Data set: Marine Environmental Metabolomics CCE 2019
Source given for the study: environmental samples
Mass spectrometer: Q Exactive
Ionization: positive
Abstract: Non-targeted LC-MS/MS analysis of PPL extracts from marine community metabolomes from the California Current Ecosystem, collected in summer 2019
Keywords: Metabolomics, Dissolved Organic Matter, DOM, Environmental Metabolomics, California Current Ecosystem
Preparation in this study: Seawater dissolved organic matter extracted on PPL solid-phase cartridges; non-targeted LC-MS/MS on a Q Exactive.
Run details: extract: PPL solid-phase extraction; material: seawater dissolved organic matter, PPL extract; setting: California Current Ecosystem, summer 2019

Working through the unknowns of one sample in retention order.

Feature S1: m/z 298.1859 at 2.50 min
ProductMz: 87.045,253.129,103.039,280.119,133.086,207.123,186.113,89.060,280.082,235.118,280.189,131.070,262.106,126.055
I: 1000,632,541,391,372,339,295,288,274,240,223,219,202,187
Best ion formula, uncertain: C12H28NO7+.
Annotated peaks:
- 253.129 C10H21O7+ (loss of C2H7N)
- 235.118 C10H19O6+ (loss of C2H9NO)
- 207.123 C9H19O5+ (loss of C3H9NO2)
- 186.113 C9H16NO3+ (loss of C3H12O4)
- 133.086 C6H13O3+ (loss of C6H15NO4)
- 131.070 C6H11O3+ (loss of C6H17NO4)
- 126.055 C6H8NO2+ (loss of C6H20O5)
- 103.039 C4H7O3+ (loss of C8H21NO4)
- 89.060 C4H9O2+
- 87.045 C4H7O2+

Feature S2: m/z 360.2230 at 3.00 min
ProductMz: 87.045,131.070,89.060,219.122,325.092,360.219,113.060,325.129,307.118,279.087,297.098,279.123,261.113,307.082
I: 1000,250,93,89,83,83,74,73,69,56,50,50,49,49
Best ion formula, uncertain: C14H34NO9+. This ion alone may not settle the call.
Annotated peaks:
- 131.070 C6H11O3+
- 113.060 C6H9O2+
- 89.060 C4H9O2+
- 87.045 C4H7O2+

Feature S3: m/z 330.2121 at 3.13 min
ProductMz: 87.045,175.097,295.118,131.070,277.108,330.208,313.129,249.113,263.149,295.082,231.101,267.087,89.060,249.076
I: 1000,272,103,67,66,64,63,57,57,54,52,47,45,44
Low-mass fragments fit 87.045 C4H7O2+. Formula: undetermined. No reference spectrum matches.

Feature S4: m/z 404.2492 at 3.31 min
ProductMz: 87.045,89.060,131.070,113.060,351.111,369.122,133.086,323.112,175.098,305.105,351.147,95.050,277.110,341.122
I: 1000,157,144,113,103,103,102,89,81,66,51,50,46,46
Best ion formula, uncertain: C16H38NO10+. This ion alone may not settle the call.
Annotated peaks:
- 175.098 C8H15O4+
- 133.086 C6H13O3+
- 131.070 C6H11O3+
- 113.060 C6H9O2+
- 95.050 C6H7O+
- 89.060 C4H9O2+
- 87.045 C4H7O2+

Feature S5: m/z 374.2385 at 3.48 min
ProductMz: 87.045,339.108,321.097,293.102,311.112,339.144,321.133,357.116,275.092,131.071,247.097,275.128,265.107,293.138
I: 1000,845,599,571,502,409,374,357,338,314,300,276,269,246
Low-mass fragments fit 131.071 C6H11O3+, 87.045 C4H7O2+. Formula: undetermined. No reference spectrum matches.

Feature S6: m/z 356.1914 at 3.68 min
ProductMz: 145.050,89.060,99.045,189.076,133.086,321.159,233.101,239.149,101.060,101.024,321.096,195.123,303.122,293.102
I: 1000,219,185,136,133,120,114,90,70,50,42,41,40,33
Low-mass fragments fit 133.086 C6H13O3+, 101.060 C5H9O2+, 99.045 C5H7O2+, 89.060 C4H9O2+. Commonly read as 89.060 (polyethylene glycol unit), though other structures fit. Formula: undetermined. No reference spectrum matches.

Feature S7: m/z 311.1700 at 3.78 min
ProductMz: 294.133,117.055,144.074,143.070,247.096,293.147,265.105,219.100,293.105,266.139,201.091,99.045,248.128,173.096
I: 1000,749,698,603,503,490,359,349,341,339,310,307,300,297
Low-mass fragments fit 117.055 C5H9O3+, 99.045 C5H7O2+. Formula: undetermined. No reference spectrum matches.

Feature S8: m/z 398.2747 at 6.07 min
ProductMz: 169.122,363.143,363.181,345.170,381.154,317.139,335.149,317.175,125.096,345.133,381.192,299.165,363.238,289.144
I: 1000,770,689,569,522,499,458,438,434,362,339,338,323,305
Ion C18H40NO8+, likely [M+NH4]+ of C18H36O8; structure open. Some main peaks are unassigned, so the spectrum may be mixed.

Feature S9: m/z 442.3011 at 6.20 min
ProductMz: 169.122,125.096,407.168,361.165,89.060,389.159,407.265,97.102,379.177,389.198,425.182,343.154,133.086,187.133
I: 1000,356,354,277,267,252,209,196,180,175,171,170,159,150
Best ion formula, uncertain: C20H44NO9+. This spectrum alone may not be enough to confirm it.
Annotated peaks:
- 407.265 C20H39O8+ (loss of H2O + NH3)
- 187.133 C10H19O3+
- 169.122 C10H17O2+
- 133.086 C6H13O3+
- 125.096 C8H13O+
- 97.102 C7H13+
- 89.060 C4H9O2+

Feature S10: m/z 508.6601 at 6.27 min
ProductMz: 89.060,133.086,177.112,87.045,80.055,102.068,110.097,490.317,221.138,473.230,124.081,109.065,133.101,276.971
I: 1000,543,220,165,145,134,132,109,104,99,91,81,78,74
Low-mass fragments fit 133.086 C6H13O3+, 110.097 C7H12N+, 109.065 C7H9O+, 89.060 C4H9O2+, 87.045 C4H7O2+. Commonly read as 133.086 (polyethylene glycol unit), 89.060 (polyethylene glycol unit), though other structures fit. Formula: undetermined. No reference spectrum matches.

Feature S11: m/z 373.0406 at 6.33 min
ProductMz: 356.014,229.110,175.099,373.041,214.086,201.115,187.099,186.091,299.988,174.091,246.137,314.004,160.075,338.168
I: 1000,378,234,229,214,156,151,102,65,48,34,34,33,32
Neutral losses: NH3 to 356.014. Formula: undetermined. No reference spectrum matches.

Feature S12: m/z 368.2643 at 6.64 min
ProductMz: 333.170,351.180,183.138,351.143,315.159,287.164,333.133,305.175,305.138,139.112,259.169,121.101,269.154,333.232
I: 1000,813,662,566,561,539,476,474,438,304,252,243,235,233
Best ion formula, uncertain: C17H38NO7+. This spectrum alone may not be enough to confirm it. Some main peaks are unassigned, so the spectrum may be mixed.

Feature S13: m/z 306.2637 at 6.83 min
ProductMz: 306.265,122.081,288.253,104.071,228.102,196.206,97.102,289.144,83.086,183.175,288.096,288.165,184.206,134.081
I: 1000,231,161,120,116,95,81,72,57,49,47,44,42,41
Best ion formula, uncertain: C16H36NO4+.
Annotated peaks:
- 306.265 C16H36NO4+ precursor
- 196.206 C13H26N+ (loss of C3H10O4)
- 184.206 C12H26N+ (loss of C4H10O4)
- 134.081 C5H12NO3+ (loss of C11H24O)
- 122.081 C4H12NO3+ (loss of C12H24O)
- 104.071 C4H10NO2+
- 97.102 C7H13+
- 83.086 C6H11+
Ranked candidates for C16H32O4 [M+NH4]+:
- 10,16-dihydroxyhexadecanoic acid, O=C(O)CCCCCCCCC(O)CCCCCCO 6%
- 8,16-dihydroxyhexadecanoic acid, O=C(O)CCCCCCC(O)CCCCCCCCO 5%
- not listed 89%

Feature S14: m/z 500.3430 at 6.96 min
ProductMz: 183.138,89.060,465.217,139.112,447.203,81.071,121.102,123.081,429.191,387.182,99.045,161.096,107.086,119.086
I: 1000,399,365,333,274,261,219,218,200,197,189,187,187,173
Low-mass fragments fit 139.112 C9H15O+, 123.081 C8H11O+, 121.102 C9H13+, 119.086 C9H11+, 107.086 C8H11+, 99.045 C5H7O2+, 89.060 C4H9O2+, 81.071 C6H9+. Commonly read as 89.060 (polyethylene glycol unit), though other structures fit. Formula: undetermined. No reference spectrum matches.

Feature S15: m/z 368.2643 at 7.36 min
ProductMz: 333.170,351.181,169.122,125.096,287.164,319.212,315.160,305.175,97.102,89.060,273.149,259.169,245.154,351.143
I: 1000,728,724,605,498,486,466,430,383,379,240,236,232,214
Ion C17H38NO7+, likely [M+NH4]+ of C17H34O7; structure open. Some main peaks are unassigned, so the spectrum may be mixed.
